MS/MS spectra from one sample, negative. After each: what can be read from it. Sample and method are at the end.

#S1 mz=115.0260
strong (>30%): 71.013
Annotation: Ion formula probably C2H3N4O2-. The spectrum may be mixed. It comes off at 28 s. CE 57.
Ranked candidates for C2H4N4O2 [M-H]-: Azodicarbonamide, NC(=O)N=NC(N)=O: 26%; other: 74%

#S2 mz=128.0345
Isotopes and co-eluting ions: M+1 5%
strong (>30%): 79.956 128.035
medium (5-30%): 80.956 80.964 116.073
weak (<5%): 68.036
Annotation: Ion formula probably C5H6NO3-. It comes off at 27 s. CE 57.

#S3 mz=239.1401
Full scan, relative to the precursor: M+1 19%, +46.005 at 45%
strong (>30%): 195.150 [C11H19N2O- (CO2 lost)] 239.140 [C12H19N2O3- precursor]
medium (5-30%): 71.955 98.004
Annotation: Ion formula probably C12H19N2O3-. A better scan would help confirm this. It comes off at 30 s. CE 57.

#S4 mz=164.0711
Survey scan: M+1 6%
strong (>30%): 72.008 [C2H2NO2- (C7H8 lost)] 147.045 [C9H7O2- (NH3 lost)] 164.071 [C9H10NO2- precursor]
medium (5-30%): 93.034 [C6H5O- (C3H5NO lost)] 148.123
Annotation: [M-H]- of C9H11NO2; a weak lead is Phenylalanine, NC(Cc1ccccc1)C(=O)O or something close to it. It comes off at 29 s. CE 57.
Ranked candidates for C9H11NO2 [M-H]-: Phenylalanine, NC(Cc1ccccc1)C(=O)O: 21%; other: 79%

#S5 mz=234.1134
strong (>30%): 164.071 [C9H10NO2- (C4H6O lost)] 190.087 [C11H12NO2- (C2H4O lost)] 234.113 [C13H16NO3- precursor]
medium (5-30%): 86.024 [C3H4NO2-] 86.060 [C4H8NO-] 91.055 [C7H7-] 98.060 [C5H8NO-] 147.045 [C9H7O2- (C4H9NO lost)]
Annotation: Likely Phe-C4:0, CCCC(=O)NC(Cc1ccccc1)C(=O)O (C13H17NO3, [M-H]-). The spectrum may be mixed. It comes off at 31 s. CE 57.
Ranked candidates for C13H17NO3 [M-H]-: Phe-C4:0, CCCC(=O)NC(Cc1ccccc1)C(=O)O: 75%; 2-(2-methylpropanoylamino)-3-phenylpropanoic acid, CC(C)C(=O)NC(Cc1ccccc1)C(=O)O: 10%; other: 15%

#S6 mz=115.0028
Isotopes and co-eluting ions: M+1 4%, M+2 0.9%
strong (>30%): 71.013 [C3H3O2- (CO2 lost)]
medium (5-30%): 115.003 [C4H3O4- precursor]
Annotation: Ion formula C4H3O4-; adduct and structure open. A better scan would help confirm this. It comes off at 31 s. CE 57.

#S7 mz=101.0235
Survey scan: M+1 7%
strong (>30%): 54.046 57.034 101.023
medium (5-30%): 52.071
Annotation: Ion formula probably C4H5O3-. It comes off at 29 s. CE 57.

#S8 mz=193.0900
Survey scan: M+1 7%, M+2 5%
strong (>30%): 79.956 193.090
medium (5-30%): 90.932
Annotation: Tentatively octane-1-sulfonic acid, CCCCCCCCS(=O)(=O)O (C8H18O3S, [M-H]-). It comes off at 27 s. CE 57.
Ranked candidates for C8H18O3S [M-H]-: octane-1-sulfonic acid, CCCCCCCCS(=O)(=O)O: 66%; other: 34%

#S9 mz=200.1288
strong (>30%): 156.102 [C8H14NO2- (C2H4O lost)]
medium (5-30%): 128.107 [C7H14NO- (C3H4O2 lost)] 130.087 [C6H12NO2- (C4H6O lost)] 200.129 [C10H18NO3- precursor]
Annotation: Ion C10H18NO3-, likely [M-H]- of C10H19NO3; structure open. The spectrum may be mixed. It comes off at 30 s. CE 57.

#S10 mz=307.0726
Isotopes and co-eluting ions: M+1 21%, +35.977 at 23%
strong (>30%): 205.077 [C14H9N2-] 233.072 [C15H9N2O- (C2H2O3 lost)] 263.083 [C16H11N2O2- (CO2 lost)] 307.073 [C17H11N2O4- precursor]
medium (5-30%): 140.050 [C10H6N-] 165.045 167.061 [C11H7N2-] 191.061 [C13H7N2-] 204.069 263.052
Annotation: Likely Flazin, O=C(O)c1cc2c([nH]c3ccccc32)c(-c2ccc(CO)o2)n1 (C17H12N2O4, [M-H]-). Class: Harmala alkaloids. It comes off at 31 s. CE 57.
Ranked candidates for C17H12N2O4 [M-H]-: Flazin, O=C(O)c1cc2c([nH]c3ccccc32)c(-c2ccc(CO)o2)n1: 75%; other: 25%

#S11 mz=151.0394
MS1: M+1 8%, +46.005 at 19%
strong (>30%): 107.049 [C7H7O- (CO2 lost)]
weak (<5%): 151.039 [C8H7O3- precursor]
Annotation: Ion C8H7O3-, likely [M-H]- of C8H8O3; structure open. Class: Benzene and substituted derivatives. It comes off at 32 s. CE 57.
Ranked candidates for C8H8O3 [M-H]-: 4-hydroxy-3-methylbenzoic acid, Cc1cc(C(=O)O)ccc1O: 28%; 3-Methylsalicylic acid, Cc1cccc(C(=O)O)c1O: 6%; 2-Hydroxyphenylacetic acid, O=C(O)Cc1ccccc1O: 6%; 6-Methylsalicylic acid, Cc1cccc(O)c1C(=O)O: 5%; 5-Methylsalicylic acid, Cc1ccc(O)c(C(=O)O)c1: 5%; other: 50%

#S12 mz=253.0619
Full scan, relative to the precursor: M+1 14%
strong (>30%): 115.003 167.061 [C11H7N2- (C3H2O3 lost)] 209.072 [C13H9N2O- (CO2 lost)]
medium (5-30%): 71.013 [C3H3O2-] 253.062 [C14H9N2O3- precursor]
weak (<5%): 140.050 [C10H6N-]
Annotation: Tentatively 9H-Pyrido(3,4-b)indole-3-carboxylic acid, 1-acetyl-, CC(=O)c1nc(C(=O)O)cc2c1[nH]c1ccccc12 (C14H10N2O3, [M-H]-). It comes off at 29 s. CE 57.
Ranked candidates for C14H10N2O3 [M-H]-: 9H-Pyrido(3,4-b)indole-3-carboxylic acid, 1-acetyl-, CC(=O)c1nc(C(=O)O)cc2c1[nH]c1ccccc12: 62%; 1-acetylpyrido[3,4-b]indole-1-carboxylic acid, CC(=O)C1(C(=O)O)N=CC=C2C1=Nc1ccccc12: 6%; 6-acetyl-9H-pyrido[3,4-b]indole-3-carboxylic acid, CC(=O)c1ccc2[nH]c3cnc(C(=O)O)cc3c2c1: 3%; other: 29%

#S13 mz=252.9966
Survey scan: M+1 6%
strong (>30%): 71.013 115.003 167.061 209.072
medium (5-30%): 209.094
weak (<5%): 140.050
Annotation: Fragments with one fitting formula: 115.003 C4H3O4-, 71.013 C3H3O2-. It comes off at 28 s. CE 57.

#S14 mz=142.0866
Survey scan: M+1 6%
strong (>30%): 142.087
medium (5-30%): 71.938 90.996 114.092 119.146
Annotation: Ion formula probably C7H12NO2-. It comes off at 30 s. CE 57.

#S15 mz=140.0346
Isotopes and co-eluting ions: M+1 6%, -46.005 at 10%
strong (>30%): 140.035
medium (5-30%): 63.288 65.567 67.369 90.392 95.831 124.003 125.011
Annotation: Ion formula probably C6H6NO3-. It comes off at 28 s. CE 57.

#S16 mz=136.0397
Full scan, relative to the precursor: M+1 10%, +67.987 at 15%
strong (>30%): 92.050 [C6H6N- (CO2 lost)] 136.040 [C7H6NO2- precursor]
medium (5-30%): 94.029 [C5H4NO- (C2H2O lost)] 108.044 [C6H6NO- (CO lost)]
Annotation: Ion C7H6NO2-, likely [M-H]- of C7H7NO2; structure open. It comes off at 28 s. CE 57.
Ranked candidates for C7H7NO2 [M-H]-: 3-Pyridylacetic acid, O=C(O)Cc1cccnc1: 37%; 2-Pyridylacetic acid, O=C(O)Cc1ccccn1: 8%; other: 55%

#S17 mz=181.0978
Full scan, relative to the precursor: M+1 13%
strong (>30%): 92.919 136.909 137.035 [C6H5N2O2- (C3H8 lost)] 137.071 [C7H9N2O- (C2H4O lost)] 181.098 [C9H13N2O2- precursor]
medium (5-30%): 121.029 [C7H5O2- (C2H8N2 lost)] 131.922 149.023 170.034
Annotation: Ion C9H13N2O2-, likely [M-H]- of C9H14N2O2; structure open. It comes off at 27 s. CE 57.
Ranked candidates for C9H14N2O2 [M-H]-: 5-pentan-2-yl-1H-pyrimidine-2,4-dione, CCCC(C)c1c[nH]c(=O)[nH]c1=O: 26%; CCC1(CC)C(=O)NC(=O)N=C1C (in silico): 7%; 6-methyl-5-(2-methylpropyl)-1H-pyrimidine-2,4-dione, Cc1[nH]c(=O)[nH]c(=O)c1CC(C)C: 5%; 5,5-diethyl-2-methyl-1H-pyrimidine-4,6-dione, CCC1(CC)C(=O)N=C(C)NC1=O: 3%; other: 59%

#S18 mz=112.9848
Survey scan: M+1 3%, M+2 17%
strong (>30%): 68.995 [CF3- (CO2 lost)]
weak (<5%): 112.985 [C2F3O2- precursor]
Annotation: Likely Trifluoroacetic acid, O=C(O)C(F)(F)F (C2HF3O2, [M-H]-). Class: Carboxylic acids and derivatives. A better scan would help confirm this. It comes off at 29 s. CE 57.
Ranked candidates for C2HF3O2 [M-H]-: Trifluoroacetic acid, O=C(O)C(F)(F)F: 77%; other: 23%

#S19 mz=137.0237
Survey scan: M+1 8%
strong (>30%): 93.034 [C6H5O- (CO2 lost)]
medium (5-30%): 137.024 [C7H5O3- precursor]
weak (<5%): 65.039 [C5H5- (C2O3 lost)]
Annotation: Tentatively Salicylic acid, O=C(O)c1ccccc1O (C7H6O3, [M-H]-). It comes off at 32 s. CE 57.
Ranked candidates for C7H6O3 [M-H]-: Salicylic acid, O=C(O)c1ccccc1O: 54%; 4-Hydroxybenzoic acid, O=C(O)c1ccc(O)cc1: 13%; 5-oxocyclohexa-1,3-diene-1-carboxylic acid, O=C1C=CC=C(C(=O)O)C1: 4%; other: 29%

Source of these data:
Acquired on: Thermo Q Exactive HF hybrid Orbitrap
Study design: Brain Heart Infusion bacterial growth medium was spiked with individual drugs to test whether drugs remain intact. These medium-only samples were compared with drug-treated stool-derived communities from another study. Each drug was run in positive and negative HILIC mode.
Sample metadata: dose: 20 µM; medium: Brain Heart Infusion; material: bacterial growth medium; run type: medium control; treatment: CGS12066Bdimaleate
Study: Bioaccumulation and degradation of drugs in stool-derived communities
